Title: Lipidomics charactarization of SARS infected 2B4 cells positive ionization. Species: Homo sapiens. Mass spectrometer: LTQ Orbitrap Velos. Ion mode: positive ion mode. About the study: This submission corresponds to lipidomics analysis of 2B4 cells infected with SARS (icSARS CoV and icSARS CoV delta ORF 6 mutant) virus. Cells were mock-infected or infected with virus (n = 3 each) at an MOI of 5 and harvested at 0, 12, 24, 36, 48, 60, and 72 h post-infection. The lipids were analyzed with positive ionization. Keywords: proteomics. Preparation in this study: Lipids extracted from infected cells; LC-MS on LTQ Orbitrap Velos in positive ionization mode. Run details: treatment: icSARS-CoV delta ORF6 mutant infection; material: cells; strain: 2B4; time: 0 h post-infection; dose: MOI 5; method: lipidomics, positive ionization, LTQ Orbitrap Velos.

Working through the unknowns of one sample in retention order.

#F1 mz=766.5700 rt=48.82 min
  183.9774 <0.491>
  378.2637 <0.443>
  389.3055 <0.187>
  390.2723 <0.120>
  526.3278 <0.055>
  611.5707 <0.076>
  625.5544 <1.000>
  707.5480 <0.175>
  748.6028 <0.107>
Best ion formula, uncertain: C44H81NO7P+. Class: Glycerophospholipids. Estimated probability 0.71.

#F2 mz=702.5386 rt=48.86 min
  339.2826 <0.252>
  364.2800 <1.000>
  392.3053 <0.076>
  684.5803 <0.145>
Best ion formula, uncertain: C39H77NO7P+. A better scan would help confirm this.

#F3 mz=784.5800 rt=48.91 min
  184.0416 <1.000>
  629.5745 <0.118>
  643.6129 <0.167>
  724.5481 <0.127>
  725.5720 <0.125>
Ion C44H83NO8P+, likely [M+H]+ of C44H82NO8P; structure open. A better scan would help confirm this. Estimated probability 0.74.

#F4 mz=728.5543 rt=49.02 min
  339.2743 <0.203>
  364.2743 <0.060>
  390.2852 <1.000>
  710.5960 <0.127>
Ion C41H79NO7P+, likely [M+H]+ of C41H78NO7P; structure open. Class: Glycerophospholipids. A better scan would help confirm this. Estimated probability 0.71.

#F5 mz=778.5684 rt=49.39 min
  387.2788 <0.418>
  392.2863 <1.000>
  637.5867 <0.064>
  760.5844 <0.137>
Best ion formula, uncertain: C45H81NO7P+. A better scan would help confirm this.

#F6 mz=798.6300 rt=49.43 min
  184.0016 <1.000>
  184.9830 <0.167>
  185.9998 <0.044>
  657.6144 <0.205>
Best ion formula, uncertain: C46H89NO7P+. A better scan would help confirm this.

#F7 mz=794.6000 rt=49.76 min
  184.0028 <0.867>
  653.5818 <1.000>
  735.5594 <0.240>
Best ion formula, uncertain: C46H85NO7P+. A better scan would help confirm this.

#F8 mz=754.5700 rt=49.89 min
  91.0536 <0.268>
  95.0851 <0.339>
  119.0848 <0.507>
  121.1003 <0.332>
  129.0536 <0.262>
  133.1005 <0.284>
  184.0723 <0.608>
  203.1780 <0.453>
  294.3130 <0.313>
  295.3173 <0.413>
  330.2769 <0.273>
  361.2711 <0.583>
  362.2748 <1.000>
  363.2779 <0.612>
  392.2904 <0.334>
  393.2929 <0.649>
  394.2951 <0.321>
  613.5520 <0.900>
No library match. Formula: undetermined. Losses from the precursor: C2H8NO4P to 613.5520. Small ions: 133.1005 C10H13+, 129.0536 C6H9O3+, 121.1003 C9H13+, 119.0848 C9H11+, 95.0851 C7H11+, 91.0536 C7H7+.

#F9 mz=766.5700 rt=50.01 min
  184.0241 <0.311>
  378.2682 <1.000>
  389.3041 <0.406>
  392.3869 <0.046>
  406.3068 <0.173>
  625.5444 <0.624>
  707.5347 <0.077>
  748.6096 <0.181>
Best ion formula, uncertain: C44H81NO7P+.

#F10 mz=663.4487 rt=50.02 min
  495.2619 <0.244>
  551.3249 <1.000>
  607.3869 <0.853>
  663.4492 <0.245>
Tentatively Tris(2,4-di-tert-butylphenyl)phosphate, CC(C)(C)c1ccc(OP(=O)(Oc2ccc(C(C)(C)C)cc2C(C)(C)C)Oc2ccc(C(C)(C)C)cc2C(C)(C)C)c(C(C)(C)C)c1 (C42H63O4P, [M+H]+). Class: Organic phosphoric acids and derivatives. Estimated probability 0.50.
Ranked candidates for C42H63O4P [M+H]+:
Tris(2,4-di-tert-butylphenyl)phosphate, CC(C)(C)c1ccc(OP(=O)(Oc2ccc(C(C)(C)C)cc2C(C)(C)C)Oc2ccc(C(C)(C)C)cc2C(C)(C)C)c(C(C)(C)C)c1, p=50%
other, p=50%

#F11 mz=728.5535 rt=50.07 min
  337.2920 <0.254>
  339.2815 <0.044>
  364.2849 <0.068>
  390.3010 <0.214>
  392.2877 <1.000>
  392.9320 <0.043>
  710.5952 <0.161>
Best ion formula, uncertain: C41H79NO7P+.

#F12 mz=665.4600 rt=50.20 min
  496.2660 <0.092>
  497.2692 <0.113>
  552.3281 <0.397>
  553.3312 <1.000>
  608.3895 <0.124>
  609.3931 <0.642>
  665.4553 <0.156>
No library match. Ranked ion formulas (unconfirmed): C38H65O9+ 0.11.

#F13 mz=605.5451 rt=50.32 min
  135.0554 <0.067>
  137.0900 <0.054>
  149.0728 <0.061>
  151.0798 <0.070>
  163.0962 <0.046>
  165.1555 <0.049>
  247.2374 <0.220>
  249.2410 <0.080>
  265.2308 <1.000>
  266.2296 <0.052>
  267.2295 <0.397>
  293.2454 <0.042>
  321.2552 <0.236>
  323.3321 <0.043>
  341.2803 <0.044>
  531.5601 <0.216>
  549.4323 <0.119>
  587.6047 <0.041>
Best ion formula, uncertain: C39H73O4+.

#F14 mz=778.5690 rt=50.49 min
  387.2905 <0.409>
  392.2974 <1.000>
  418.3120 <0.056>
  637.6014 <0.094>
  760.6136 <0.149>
Composition C45H81NO7P+; not identified further. A better scan would help confirm this.

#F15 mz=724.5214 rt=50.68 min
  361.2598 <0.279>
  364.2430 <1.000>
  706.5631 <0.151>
Best ion formula, uncertain: C41H75NO7P+. A better scan would help confirm this.

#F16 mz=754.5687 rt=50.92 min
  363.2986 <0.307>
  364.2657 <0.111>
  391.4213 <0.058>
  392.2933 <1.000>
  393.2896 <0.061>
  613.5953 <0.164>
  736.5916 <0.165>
Composition C43H81NO7P+; not identified further. Class: Glycerophospholipids. A better scan would help confirm this. Estimated probability 0.98.

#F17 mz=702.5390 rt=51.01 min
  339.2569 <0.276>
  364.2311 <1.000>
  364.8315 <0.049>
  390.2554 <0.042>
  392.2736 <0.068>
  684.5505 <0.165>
Best ion formula, uncertain: C39H77NO7P+. A better scan would help confirm this.

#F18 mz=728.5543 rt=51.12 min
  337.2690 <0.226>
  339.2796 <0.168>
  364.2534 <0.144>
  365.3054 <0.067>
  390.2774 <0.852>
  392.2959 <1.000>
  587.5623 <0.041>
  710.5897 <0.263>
Best ion formula, uncertain: C41H79NO7P+.

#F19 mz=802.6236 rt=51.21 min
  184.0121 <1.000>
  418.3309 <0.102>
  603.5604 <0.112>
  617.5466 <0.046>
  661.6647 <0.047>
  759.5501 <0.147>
Best ion formula, uncertain: C45H89NO8P+. A better scan would help confirm this. Estimated probability 0.67.

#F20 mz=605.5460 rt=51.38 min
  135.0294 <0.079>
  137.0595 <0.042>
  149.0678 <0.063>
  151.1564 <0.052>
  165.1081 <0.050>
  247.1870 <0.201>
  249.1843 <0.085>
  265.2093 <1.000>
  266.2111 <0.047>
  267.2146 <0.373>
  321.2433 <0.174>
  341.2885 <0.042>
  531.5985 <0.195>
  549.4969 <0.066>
Best ion formula, uncertain: C39H73O4+. A better scan would help confirm this.

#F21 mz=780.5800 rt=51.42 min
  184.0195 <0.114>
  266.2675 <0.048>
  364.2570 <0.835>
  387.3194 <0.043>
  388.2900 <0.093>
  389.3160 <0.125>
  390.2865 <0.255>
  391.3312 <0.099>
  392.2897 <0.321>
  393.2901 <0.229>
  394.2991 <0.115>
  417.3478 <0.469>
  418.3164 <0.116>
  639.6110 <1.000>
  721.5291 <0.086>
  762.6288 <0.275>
Best ion formula, uncertain: C45H83NO7P+. A better scan would help confirm this. Estimated probability 0.64.

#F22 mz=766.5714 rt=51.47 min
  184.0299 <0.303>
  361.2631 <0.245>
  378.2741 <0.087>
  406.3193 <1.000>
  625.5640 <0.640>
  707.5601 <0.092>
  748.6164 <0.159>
Best ion formula, uncertain: C44H81NO7P+. A better scan would help confirm this. Estimated probability 0.70.

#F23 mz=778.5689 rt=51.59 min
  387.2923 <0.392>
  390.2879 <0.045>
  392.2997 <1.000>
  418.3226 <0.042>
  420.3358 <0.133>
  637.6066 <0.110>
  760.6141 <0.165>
Composition C45H81NO7P+; not identified further. A better scan would help confirm this.

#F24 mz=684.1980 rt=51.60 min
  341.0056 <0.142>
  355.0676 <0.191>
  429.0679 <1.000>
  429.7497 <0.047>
Reads as siloxane background ion. A better scan would help confirm this. Estimated probability 0.93.

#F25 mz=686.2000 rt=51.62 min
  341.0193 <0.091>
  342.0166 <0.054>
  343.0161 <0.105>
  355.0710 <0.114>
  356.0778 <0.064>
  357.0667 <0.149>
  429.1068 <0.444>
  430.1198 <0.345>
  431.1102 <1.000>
Reads as siloxane background ion. A better scan would help confirm this. Estimated probability 0.84.
